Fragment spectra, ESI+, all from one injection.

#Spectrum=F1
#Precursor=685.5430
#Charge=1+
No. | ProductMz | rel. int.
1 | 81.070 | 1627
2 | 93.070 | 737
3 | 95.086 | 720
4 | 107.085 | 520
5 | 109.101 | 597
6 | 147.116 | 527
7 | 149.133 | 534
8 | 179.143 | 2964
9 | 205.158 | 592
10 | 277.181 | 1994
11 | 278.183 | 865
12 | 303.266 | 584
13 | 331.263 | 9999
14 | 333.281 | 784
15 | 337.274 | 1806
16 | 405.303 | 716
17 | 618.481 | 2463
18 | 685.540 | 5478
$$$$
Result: Ion formula probably C39H74NO8+. The selected precursor is its M+1 isotope peak. Eluted at 6.6 min.

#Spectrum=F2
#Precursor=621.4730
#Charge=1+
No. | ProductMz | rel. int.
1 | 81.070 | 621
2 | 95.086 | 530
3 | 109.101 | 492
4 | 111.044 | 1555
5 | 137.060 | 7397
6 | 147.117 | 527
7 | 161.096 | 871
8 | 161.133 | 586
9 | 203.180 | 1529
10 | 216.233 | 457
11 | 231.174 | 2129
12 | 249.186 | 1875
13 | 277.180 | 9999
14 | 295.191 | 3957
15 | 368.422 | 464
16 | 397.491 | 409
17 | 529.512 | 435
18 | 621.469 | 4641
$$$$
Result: Ion formula probably C37H65O7+. Eluted at 6.2 min.
Peaks:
- m/z 81.070 C6H9+
- m/z 95.086 C7H11+
- m/z 109.101 C8H13+
- m/z 111.044 C6H7O2+
- m/z 137.060 C8H9O2+
- m/z 147.117 C11H15+
- m/z 161.096 C11H13O+
- m/z 161.133 C12H17+
- m/z 203.180 C15H23+
- m/z 231.174 C16H23O+
- m/z 249.186 C16H25O2+
- m/z 277.180 C17H25O3+
- m/z 295.191 C17H27O4+
- m/z 621.469 C37H65O7+ (precursor)

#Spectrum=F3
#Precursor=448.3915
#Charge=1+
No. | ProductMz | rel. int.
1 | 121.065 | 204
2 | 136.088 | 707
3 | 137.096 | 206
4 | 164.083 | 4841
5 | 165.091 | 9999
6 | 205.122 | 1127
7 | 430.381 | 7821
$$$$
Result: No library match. Tentative formulas, best first: C27H50N3O2+ 0.74. If right, neutral C27H49N3O2, [M+H]+. Assuming C27H50N3O2+: main product ions: 430.381 C27H48N3O+, 205.122 C13H17O2+, 165.091 C10H13O2+. Neutral losses: H2O to 430.381. Eluted at 6.5 min.

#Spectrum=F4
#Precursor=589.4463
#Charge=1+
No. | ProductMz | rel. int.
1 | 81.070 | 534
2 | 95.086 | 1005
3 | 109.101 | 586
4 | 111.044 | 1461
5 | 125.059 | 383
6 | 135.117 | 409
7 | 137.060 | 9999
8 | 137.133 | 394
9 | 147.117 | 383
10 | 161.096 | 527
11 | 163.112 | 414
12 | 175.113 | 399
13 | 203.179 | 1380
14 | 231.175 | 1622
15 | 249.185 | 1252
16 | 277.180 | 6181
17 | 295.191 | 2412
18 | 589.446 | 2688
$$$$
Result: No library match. Tentative formulas, best first: C36H61O6+ 0.86. Assuming C36H61O6+: main product ions: 295.191 C17H27O4+, 277.180 C17H25O3+, 249.185 C16H25O2+, 231.175 C16H23O+, 203.179 C15H23+, 163.112 C11H15O+, 161.096 C11H13O+, 137.060 C8H9O2+, 135.117 C10H15+, 111.044 C6H7O2+, 109.101 C8H13+, 95.086 C7H11+, 81.070 C6H9+. Eluted at 6.2 min.

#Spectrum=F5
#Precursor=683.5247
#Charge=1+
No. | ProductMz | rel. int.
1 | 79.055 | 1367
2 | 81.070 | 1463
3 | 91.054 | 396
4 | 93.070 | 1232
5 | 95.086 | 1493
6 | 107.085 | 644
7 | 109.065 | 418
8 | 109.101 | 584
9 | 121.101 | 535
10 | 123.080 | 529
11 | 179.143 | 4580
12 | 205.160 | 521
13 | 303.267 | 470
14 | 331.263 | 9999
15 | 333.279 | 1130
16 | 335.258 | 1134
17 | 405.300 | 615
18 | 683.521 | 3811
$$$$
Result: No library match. Tentative formulas, best first: C43H71O6+ 0.78. If right, neutral C43H70O6, [M+H]+. Assuming C43H71O6+: fragment formulas: 405.300 C25H41O4+, 335.258 C21H35O3+, 333.279 C22H37O2+, 331.263 C22H35O2+, 303.267 C21H35O+, 205.160 C14H21O+, 179.143 C12H19O+, 123.080 C8H11O+, 121.101 C9H13+, 109.101 C8H13+, 109.065 C7H9O+, 107.085 C8H11+, 95.086 C7H11+, 93.070 C7H9+, 81.070 C6H9+, 79.055 C6H7+. Eluted at 6.3 min.

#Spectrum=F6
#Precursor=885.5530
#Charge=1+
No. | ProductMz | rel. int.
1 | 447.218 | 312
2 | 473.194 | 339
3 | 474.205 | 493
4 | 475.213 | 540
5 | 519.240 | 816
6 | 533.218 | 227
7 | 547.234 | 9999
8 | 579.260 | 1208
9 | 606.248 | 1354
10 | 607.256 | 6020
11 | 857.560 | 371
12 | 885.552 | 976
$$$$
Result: [M+H]+ of C55H72N4O6; a weak lead is Pheophytin-b, C=Cc1c(C)c2cc3nc(c4c5[nH]c(cc6nc(cc1[nH]2)C(C=O)=C6CC)c(C)c5C(=O)C4C(=O)OC)C(CCC(=O)OCC=C(C)CCCC(C)CCCC(C)CCCC(C)C)C3C or something close to it. Likely class: Tetrapyrroles and derivatives. Eluted at 6.3 min.
Structure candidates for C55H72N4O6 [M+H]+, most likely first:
- Pheophytin-b, C=Cc1c(C)c2cc3nc(c4c5[nH]c(cc6nc(cc1[nH]2)C(C=O)=C6CC)c(C)c5C(=O)C4C(=O)OC)C(CCC(=O)OCC=C(C)CCCC(C)CCCC(C)CCCC(C)C)C3C: 0.66
- something else: 0.34
Peaks:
- m/z 519.240 C32H31N4O3+
- m/z 547.234 C33H31N4O4+
- m/z 579.260 C34H35N4O5+
- m/z 606.248 C35H34N4O6+•
- m/z 607.256 C35H35N4O6+
- m/z 885.552 C55H73N4O6+ (precursor)

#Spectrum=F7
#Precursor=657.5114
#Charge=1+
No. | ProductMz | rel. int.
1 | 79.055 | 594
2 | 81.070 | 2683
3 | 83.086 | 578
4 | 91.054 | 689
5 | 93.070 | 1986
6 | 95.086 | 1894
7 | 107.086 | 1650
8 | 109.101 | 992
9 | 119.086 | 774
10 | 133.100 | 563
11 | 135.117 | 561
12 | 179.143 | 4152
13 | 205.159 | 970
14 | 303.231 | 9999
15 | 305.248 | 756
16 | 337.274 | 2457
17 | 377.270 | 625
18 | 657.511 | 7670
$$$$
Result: Ion formula probably C37H70NO8+. The selected precursor is its M+1 isotope peak. Eluted at 6.3 min.

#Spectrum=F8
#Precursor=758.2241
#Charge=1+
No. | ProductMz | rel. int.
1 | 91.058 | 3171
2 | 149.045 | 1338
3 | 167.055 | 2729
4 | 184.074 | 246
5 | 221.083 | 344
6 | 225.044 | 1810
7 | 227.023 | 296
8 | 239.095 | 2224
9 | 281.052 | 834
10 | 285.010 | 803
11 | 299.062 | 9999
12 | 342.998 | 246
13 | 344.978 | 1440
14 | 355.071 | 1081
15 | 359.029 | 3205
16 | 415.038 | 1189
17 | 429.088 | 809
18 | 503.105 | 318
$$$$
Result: Likely siloxane background ion. Eluted at 6.3 min.

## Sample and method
Species: Cucumis melo
Acquired on: Q Exactive
This injection: treatment: Pseudomonas 1606; material: leaf 2
Dataset: bacterized plants
